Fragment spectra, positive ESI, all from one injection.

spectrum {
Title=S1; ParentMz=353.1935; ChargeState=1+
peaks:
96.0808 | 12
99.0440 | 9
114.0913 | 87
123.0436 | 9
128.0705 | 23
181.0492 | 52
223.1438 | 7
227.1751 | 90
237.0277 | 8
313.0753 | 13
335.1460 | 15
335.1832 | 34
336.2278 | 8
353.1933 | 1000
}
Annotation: The ion is C17H30NaO6+. A better scan would help confirm this. RT = 163 s

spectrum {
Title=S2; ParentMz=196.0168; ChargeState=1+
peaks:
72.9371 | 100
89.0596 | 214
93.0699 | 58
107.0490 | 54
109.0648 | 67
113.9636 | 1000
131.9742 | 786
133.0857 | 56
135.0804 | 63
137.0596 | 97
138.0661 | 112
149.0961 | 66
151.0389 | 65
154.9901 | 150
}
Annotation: Likely iron adduct ion: FeC6H10N3O+. (p = 0.73). RT = 166 s

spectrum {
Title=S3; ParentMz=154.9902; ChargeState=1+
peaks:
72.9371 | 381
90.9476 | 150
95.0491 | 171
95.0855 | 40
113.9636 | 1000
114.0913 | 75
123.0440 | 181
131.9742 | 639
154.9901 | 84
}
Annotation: Likely inorganic or metal-containing ion. (p = 0.80). RT = 160 s

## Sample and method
Source given for the study: built environment
Acquired on: Q Exactive
Surface location: floor_addIfOfficeOrLab
Extract: 50% ethanol
Method: C18 positive ESI Q Exactive Plus
Material: linoleum surface swab
Setting: office building
Study: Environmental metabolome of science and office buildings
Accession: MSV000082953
